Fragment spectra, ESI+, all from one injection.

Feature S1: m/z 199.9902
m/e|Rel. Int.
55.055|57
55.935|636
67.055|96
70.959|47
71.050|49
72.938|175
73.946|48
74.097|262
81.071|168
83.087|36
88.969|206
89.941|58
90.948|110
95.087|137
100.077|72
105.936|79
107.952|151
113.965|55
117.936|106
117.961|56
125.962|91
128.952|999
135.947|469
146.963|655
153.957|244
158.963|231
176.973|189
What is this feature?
Likely inorganic or metal-containing ion. (p = 0.80). Eluted at 5.3 min.

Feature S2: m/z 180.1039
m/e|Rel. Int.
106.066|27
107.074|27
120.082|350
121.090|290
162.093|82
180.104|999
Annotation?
C10H14NO2+; most likely C10H13NO2 as [M+H]+. No structure assigned. (p = 0.81). Eluted at 5.3 min.
Annotated peaks: m/z 180.104 C10H14NO2+ precursor | m/z 162.093 C10H12NO+ (H2O lost) | m/z 120.082 C8H10N+ (C2H4O2 lost) | m/z 106.066 C7H8N+ (C3H6O2 lost)

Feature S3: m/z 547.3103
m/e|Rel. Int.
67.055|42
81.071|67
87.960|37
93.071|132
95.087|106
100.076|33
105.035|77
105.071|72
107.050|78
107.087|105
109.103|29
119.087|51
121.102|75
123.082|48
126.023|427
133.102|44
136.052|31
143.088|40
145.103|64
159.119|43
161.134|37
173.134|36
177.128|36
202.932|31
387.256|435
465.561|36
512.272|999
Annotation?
Ion formula probably C26H47N2O8S+. This ion alone may not settle the call. (p = 0.69). Eluted at 5.3 min.
Annotated peaks: m/z 512.272 C26H42NO7S+ (H2O + NH3 lost) | m/z 145.103 C11H13+ | m/z 133.102 C10H13+ | m/z 126.023 C2H8NO3S+ | m/z 123.082 C8H11O+ | m/z 121.102 C9H13+ | m/z 119.087 C9H11+ | m/z 107.087 C8H11+ | m/z 107.050 C7H7O+ | m/z 105.071 C8H9+ | m/z 105.035 C7H5O+ | m/z 95.087 C7H11+ | m/z 93.071 C7H9+ | m/z 81.071 C6H9+ | m/z 67.055 C5H7+

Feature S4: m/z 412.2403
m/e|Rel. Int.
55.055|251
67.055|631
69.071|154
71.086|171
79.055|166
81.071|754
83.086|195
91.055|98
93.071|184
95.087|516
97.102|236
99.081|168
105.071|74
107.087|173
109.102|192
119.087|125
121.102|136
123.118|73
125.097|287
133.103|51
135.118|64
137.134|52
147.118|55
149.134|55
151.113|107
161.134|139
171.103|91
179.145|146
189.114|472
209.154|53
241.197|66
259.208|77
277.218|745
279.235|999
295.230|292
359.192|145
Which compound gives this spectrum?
C18H38NO7S+; most likely C18H34O7S as [M+NH4]+. No structure assigned. (p = 0.86). Eluted at 5.3 min.
Annotated peaks: m/z 359.192 C18H31O5S+ (2 H2O + NH3 lost) | m/z 277.218 C15H33O2S+ | m/z 259.208 C15H31OS+ | m/z 241.197 C15H29S+ | m/z 209.154 C13H21O2+ | m/z 189.114 C9H17O4+ | m/z 179.145 C12H19O+ | m/z 171.103 C9H15O3+ | m/z 161.134 C12H17+ | m/z 151.113 C10H15O+ | m/z 149.134 C11H17+ | m/z 147.118 C11H15+ | m/z 137.134 C10H17+ | m/z 135.118 C10H15+ | m/z 125.097 C8H13O+ | m/z 123.118 C9H15+ | m/z 121.102 C9H13+ | m/z 119.087 C9H11+ | m/z 109.102 C8H13+ | m/z 107.087 C8H11+ | m/z 105.071 C8H9+ | m/z 99.081 C6H11O+ | m/z 97.102 C7H13+ | m/z 95.087 C7H11+ | m/z 93.071 C7H9+ | m/z 91.055 C7H7+ | m/z 83.086 C6H11+ | m/z 81.071 C6H9+ | m/z 79.055 C6H7+ | m/z 71.086 C5H11+ | m/z 69.071 C5H9+ | m/z 67.055 C5H7+ | m/z 55.055 C4H7+

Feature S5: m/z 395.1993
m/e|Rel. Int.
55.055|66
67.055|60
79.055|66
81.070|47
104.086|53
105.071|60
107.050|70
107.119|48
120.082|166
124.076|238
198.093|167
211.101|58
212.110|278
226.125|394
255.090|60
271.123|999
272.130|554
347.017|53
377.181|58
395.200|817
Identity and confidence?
C23H27N2O4+; most likely C23H26N2O4 as [M+H]+. No structure assigned. A better scan would help confirm this. (p = 0.74). Eluted at 5.3 min.
Annotated peaks: m/z 395.200 C23H27N2O4+ precursor | m/z 272.130 C16H18NO3+ | m/z 226.125 C15H16NO+ | m/z 212.110 C14H14NO+ | m/z 198.093 C13H12NO+ | m/z 124.076 C7H10NO+ | m/z 120.082 C8H10N+ | m/z 107.050 C7H7O+ | m/z 105.071 C8H9+ | m/z 81.070 C6H9+ | m/z 79.055 C6H7+ | m/z 67.055 C5H7+ | m/z 55.055 C4H7+

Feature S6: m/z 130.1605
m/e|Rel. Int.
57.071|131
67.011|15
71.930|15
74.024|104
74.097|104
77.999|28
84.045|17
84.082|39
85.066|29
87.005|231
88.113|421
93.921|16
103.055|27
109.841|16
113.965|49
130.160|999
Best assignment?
Composition C8H20N+; not identified further. Class: Organonitrogen compounds. A better scan would help confirm this. (p = 0.98). Eluted at 5.3 min.
Annotated peaks: m/z 130.160 C8H20N+ precursor | m/z 88.113 C5H14N+ (C3H6 lost) | m/z 74.097 C4H12N+ (C4H8 lost) | m/z 57.071 C4H9+ (C4H11N lost)

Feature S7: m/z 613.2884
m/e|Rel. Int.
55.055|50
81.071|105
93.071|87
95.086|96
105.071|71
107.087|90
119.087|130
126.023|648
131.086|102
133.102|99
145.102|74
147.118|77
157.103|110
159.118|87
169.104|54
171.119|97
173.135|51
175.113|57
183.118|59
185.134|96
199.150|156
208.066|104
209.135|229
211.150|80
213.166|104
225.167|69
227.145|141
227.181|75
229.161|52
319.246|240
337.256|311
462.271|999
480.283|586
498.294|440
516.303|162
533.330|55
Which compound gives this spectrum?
Tentatively 3-Sulfocholyltaurine, CC(CCC(=O)NCCS(=O)(=O)O)C1CCC2C3C(O)CC4CC(OS(=O)(=O)O)CCC4(C)C3CC(O)C12C or a related isomer (C26H45NO10S2, [M+NH4]+). (p = 0.52). Eluted at 5.3 min.
Structure candidates for C26H45NO10S2 [M+NH4]+, most likely first: 3-Sulfocholyltaurine, CC(CCC(=O)NCCS(=O)(=O)O)C1CCC2C3C(O)CC4CC(OS(=O)(=O)O)CCC4(C)C3CC(O)C12C, p=26% | CC(CCC(=O)NCCS(=O)(=O)O)C1CCC2C3C(OS(=O)(=O)O)CC4CC(O)CCC4(C)C3CC(O)C12C, p=16% | other, p=58%
Annotated peaks: m/z 533.330 C26H49N2O7S+ (SO3 lost) | m/z 516.303 C26H46NO7S+ (H3NO3S lost) | m/z 498.294 C23H48NO6S2+ | m/z 225.167 C14H25S+ | m/z 208.066 C7H14NO4S+ | m/z 183.118 C14H15+ | m/z 175.113 C12H15O+ | m/z 173.135 C10H21S+ | m/z 169.104 C10H17S+ | m/z 159.118 C12H15+ | m/z 147.118 C11H15+ | m/z 145.102 C11H13+ | m/z 133.102 C10H13+ | m/z 131.086 C10H11+ | m/z 126.023 C2H8NO3S+ | m/z 119.087 C9H11+ | m/z 107.087 C8H11+ | m/z 105.071 C8H9+ | m/z 95.086 C7H11+ | m/z 93.071 C7H9+ | m/z 81.071 C6H9+ | m/z 55.055 C4H7+

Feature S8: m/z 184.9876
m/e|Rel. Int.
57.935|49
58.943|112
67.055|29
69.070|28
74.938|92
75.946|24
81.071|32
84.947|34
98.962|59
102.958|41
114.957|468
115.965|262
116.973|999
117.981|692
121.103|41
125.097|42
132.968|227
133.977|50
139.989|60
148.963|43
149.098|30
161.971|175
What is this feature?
Likely inorganic or metal-containing ion. (p = 0.80). Eluted at 5.3 min.

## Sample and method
Species: Mus musculus
Acquired on: Q Exactive
Study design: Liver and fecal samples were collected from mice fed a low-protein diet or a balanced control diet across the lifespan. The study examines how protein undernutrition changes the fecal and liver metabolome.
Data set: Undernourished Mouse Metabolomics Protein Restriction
